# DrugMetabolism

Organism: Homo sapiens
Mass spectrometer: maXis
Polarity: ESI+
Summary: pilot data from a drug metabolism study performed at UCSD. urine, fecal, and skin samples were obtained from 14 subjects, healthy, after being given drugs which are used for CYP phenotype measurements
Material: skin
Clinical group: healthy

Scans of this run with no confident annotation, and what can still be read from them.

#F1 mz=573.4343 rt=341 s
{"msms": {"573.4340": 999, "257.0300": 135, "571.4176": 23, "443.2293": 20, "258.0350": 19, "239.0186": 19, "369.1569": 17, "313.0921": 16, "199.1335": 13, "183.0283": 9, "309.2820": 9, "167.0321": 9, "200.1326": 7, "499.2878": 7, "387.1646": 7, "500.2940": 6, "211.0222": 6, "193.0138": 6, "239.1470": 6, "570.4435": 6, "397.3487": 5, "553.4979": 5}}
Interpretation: Ion formula C30H62NaO8+; adduct and structure open. This ion alone may not settle the call.

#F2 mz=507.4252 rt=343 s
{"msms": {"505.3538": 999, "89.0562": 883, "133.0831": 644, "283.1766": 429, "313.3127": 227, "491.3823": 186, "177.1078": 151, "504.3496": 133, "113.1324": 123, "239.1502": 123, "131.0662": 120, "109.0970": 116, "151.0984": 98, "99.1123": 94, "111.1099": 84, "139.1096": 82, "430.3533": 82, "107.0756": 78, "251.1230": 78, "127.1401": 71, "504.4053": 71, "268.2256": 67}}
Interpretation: Small ions: 113.1324 C8H17+. No formula scored well. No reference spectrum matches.

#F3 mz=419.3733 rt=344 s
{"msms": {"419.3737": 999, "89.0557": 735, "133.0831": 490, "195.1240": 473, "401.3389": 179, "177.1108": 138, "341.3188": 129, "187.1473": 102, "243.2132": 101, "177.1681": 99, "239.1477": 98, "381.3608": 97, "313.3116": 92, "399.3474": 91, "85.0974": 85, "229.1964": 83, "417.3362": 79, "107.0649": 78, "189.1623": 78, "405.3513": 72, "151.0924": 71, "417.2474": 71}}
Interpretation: Best ion formula, uncertain: C24H51O5+.

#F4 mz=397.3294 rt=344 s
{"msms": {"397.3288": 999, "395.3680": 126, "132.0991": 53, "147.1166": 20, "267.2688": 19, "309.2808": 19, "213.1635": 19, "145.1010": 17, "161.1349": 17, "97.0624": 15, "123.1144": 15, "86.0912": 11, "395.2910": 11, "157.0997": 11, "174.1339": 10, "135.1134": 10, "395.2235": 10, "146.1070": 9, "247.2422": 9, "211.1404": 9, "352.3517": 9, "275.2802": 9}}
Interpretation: Small ions: 147.1166 C11H15+, 145.1010 C11H13+. No formula scored well. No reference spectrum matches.

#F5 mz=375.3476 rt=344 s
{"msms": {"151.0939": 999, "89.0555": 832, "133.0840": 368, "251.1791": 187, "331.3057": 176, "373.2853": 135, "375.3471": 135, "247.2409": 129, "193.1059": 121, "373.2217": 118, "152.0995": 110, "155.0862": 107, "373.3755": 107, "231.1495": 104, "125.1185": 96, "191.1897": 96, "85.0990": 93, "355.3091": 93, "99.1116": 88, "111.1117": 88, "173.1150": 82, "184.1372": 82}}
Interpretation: Ion C22H47O4+, likely [M+H]+ of C22H46O4; structure open. Some main peaks are unassigned, so the spectrum may be mixed.

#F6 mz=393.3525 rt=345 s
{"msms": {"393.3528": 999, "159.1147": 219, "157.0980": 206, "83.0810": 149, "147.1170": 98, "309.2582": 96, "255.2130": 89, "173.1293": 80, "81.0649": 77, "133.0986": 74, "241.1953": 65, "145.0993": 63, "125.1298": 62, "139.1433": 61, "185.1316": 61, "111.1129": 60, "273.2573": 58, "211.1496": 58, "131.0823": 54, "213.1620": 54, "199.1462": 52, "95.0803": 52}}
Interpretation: Ion formula C29H45+; adduct and structure open. A better scan would help confirm this.

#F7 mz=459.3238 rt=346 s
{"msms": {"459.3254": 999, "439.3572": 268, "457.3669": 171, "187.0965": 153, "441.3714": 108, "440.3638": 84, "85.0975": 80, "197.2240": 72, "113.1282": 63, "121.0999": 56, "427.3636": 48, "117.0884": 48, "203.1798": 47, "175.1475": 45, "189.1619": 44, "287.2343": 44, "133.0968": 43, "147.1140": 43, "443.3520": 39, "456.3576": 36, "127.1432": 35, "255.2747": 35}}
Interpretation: Best ion formula, uncertain: C30H44NaO2+. This ion alone may not settle the call.

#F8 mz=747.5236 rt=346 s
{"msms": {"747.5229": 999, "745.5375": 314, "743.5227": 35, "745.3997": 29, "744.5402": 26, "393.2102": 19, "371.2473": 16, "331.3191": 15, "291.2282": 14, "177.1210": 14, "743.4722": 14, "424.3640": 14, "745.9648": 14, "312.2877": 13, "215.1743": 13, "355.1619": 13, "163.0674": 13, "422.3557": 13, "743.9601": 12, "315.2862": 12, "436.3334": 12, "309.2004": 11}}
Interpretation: Best ion formula, uncertain: C38H76NaO12+. This ion alone may not settle the call.

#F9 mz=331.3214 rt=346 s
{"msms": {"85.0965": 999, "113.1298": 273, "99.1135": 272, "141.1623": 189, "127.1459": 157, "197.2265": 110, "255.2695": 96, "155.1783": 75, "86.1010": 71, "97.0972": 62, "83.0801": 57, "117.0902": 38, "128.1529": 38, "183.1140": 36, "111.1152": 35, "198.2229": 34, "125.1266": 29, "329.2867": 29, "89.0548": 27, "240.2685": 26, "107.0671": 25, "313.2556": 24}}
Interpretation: Small ions: 155.1783 C11H23+, 141.1623 C10H21+, 127.1459 C9H19+. No formula scored well. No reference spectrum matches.

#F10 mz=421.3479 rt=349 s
{"msms": {"421.3473": [999, "precursor"], "269.2258": [88, "C20H29+ (loss of C10H16O)"], "243.2103": [73, "C18H27+ (loss of C12H18O)"], "241.2182": 53, "229.1960": [52, "C17H25+ (loss of C13H20O)"], "257.2267": [38, "C19H29+ (loss of C11H16O)"], "283.2433": [35, "C21H31+ (loss of C9H14O)"], "205.1559": [29, "C14H21O+"], "180.9877": 29, "163.0732": 28, "283.2032": [27, "C20H27O+ (loss of C10H18)"], "177.1579": 25, "405.3481": 25, "203.1802": [25, "C15H23+"], "215.1784": [24, "C16H23+"], "403.3483": 22, "147.1145": [22, "C11H15+"], "351.2711": 21, "133.0995": [21, "C10H13+"], "239.1559": 20, "255.2126": 19, "159.1129": 19}}
Interpretation: Best ion formula, uncertain: C30H45O+. A better scan would help confirm this.

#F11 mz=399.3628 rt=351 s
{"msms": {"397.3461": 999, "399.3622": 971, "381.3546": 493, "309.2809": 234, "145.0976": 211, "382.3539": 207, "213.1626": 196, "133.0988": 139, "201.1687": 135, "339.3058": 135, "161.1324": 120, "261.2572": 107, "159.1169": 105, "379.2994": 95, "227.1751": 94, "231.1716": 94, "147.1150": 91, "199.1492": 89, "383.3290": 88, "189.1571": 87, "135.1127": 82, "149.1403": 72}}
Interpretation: Ion formula C28H47O+; adduct and structure open.

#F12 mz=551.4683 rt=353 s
{"msms": {"277.2164": [999, "C18H29O2+"], "295.2272": [984, "C18H31O3+"], "239.2373": [359, "C16H31O+"], "177.1240": 186, "99.0774": 171, "189.1112": [159, "C9H17O4+"], "278.2234": 153, "179.1451": 146, "161.1329": [132, "C12H17+"], "259.2080": 128, "171.1017": [119, "C9H15O3+"], "173.1159": [110, "C9H17O3+"], "155.1010": 100, "551.4657": [100, "precursor"], "109.0978": 93, "165.1285": 86, "133.0842": 85, "95.0802": 81, "296.2292": 79, "123.1133": 78, "89.0561": 77, "190.1139": 75}}
Interpretation: Ion C34H63O5+, likely [M+H]+ of C34H62O5; structure open.

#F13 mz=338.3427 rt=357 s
{"msms": {"338.3427": [999, "precursor"], "321.3158": [177, "C22H41O+ (loss of NH3)"], "303.3048": [84, "C22H39+ (loss of H2O + NH3)"], "322.3192": 42, "97.0973": 36, "111.1133": 28, "149.1300": 25, "142.1196": 24, "135.1145": [24, "C10H15+"], "128.1046": 23, "114.0882": 21, "83.0809": 21, "212.2012": [21, "C13H26NO+ (loss of C9H18)"], "156.1361": [20, "C9H18NO+ (loss of C13H26)"], "304.3076": 20, "268.2647": [20, "C17H34NO+ (loss of C5H10)"], "198.1844": [20, "C12H24NO+ (loss of C10H20)"], "184.1689": [19, "C11H22NO+ (loss of C11H22)"], "109.0980": 19, "123.1136": 18, "170.1530": [17, "C10H20NO+ (loss of C12H24)"], "121.0981": 17}}
Interpretation: Tentatively the lipid FA 22:1 amide (C22H43NO, [M+H]+).

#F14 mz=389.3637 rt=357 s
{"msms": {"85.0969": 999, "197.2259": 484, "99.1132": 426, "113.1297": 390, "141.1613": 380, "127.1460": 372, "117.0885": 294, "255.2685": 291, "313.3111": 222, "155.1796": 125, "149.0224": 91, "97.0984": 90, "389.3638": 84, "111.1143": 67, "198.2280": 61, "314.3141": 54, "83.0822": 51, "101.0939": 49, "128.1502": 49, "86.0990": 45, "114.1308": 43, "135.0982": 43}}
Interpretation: Best ion formula, uncertain: C23H49O4+. Some main peaks are unassigned, so the spectrum may be mixed.

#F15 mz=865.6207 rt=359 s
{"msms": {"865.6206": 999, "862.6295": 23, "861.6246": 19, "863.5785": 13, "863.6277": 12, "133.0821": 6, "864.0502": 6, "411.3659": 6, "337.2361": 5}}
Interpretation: Best ion formula, uncertain: C44H90NaO14+. This ion alone may not settle the call.

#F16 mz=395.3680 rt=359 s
{"msms": {"395.3675": [999, "precursor"], "145.0995": [132, "C11H13+"], "393.3520": 125, "159.1152": [100, "C12H15+"], "147.1145": [97, "C11H15+"], "81.0655": 85, "133.1001": [63, "C10H13+"], "241.1969": 61, "393.3181": 59, "275.2747": [58, "C20H35+ (loss of C9H12)"], "161.1304": [53, "C12H17+"], "135.1131": 51, "213.1646": [49, "C16H21+ (loss of C13H26)"], "255.2097": [46, "C19H27+ (loss of C10H20)"], "109.0957": 44, "146.1016": 38, "85.0957": 38, "173.1308": [37, "C13H17+"], "125.1311": [37, "C9H17+"], "187.1463": [34, "C14H19+"], "199.1489": [34, "C15H19+ (loss of C14H28)"], "105.0649": 33}}
Interpretation: Best ion formula, uncertain: C29H47+. Likely class: Steroids and steroid derivatives.

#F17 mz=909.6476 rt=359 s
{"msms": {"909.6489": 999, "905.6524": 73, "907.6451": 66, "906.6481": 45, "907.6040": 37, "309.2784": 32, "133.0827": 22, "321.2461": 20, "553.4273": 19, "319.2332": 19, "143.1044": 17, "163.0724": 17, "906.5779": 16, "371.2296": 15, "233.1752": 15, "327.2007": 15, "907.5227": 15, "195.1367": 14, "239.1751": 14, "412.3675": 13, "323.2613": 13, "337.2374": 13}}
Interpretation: Best ion formula, uncertain: C46H94NaO15+. This ion alone may not settle the call.

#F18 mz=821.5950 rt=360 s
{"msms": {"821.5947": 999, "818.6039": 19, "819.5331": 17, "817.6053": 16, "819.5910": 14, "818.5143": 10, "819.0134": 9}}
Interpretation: Ion formula C42H86NaO13+; adduct and structure open. This ion alone may not settle the call.

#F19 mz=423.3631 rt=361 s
{"msms": {"423.3632": [999, "precursor"], "327.2693": [662, "C23H35O+ (loss of C7H12)"], "339.2681": [275, "C24H35O+ (loss of C6H12)"], "219.1738": [263, "C15H23O+"], "217.1941": [169, "C16H25+"], "121.0973": 150, "328.2728": 127, "205.1939": [121, "C15H25+"], "109.0976": 111, "175.1465": [100, "C13H19+"], "133.0992": [96, "C10H13+"], "205.1572": [85, "C14H21O+"], "271.2435": [81, "C20H31+ (loss of C10H16O)"], "161.1301": [79, "C12H17+"], "95.0818": 75, "259.2059": [74, "C18H27O+ (loss of C12H20)"], "191.1785": [73, "C14H23+"], "137.1310": [73, "C10H17+"], "147.1140": 72, "201.1642": [72, "C15H21+"], "123.1138": 70, "149.1309": [69, "C11H17+"]}}
Interpretation: Ion C30H47O+, likely [M+H]+ of C30H46O; structure open.

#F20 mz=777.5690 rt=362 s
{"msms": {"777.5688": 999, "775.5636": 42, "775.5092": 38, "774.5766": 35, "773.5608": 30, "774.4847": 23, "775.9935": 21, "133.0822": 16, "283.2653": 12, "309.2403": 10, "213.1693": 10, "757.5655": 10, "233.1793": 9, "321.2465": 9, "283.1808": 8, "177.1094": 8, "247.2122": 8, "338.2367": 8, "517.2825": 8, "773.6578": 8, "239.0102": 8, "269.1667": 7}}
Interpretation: Best ion formula, uncertain: C40H82NaO12+. This ion alone may not settle the call.

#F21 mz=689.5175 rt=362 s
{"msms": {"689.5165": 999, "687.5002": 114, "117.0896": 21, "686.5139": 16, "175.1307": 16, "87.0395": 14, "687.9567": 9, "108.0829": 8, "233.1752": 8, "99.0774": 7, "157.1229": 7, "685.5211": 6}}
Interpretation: Best ion formula, uncertain: C36H74NaO10+. This ion alone may not settle the call.

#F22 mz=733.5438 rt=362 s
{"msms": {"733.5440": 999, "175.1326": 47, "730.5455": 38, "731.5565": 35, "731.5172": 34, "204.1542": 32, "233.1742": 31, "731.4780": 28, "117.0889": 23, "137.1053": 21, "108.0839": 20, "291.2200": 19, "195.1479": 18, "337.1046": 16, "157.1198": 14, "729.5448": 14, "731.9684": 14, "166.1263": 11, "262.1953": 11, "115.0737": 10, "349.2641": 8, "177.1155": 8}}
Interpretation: Best ion formula, uncertain: C38H78NaO11+. This ion alone may not settle the call.
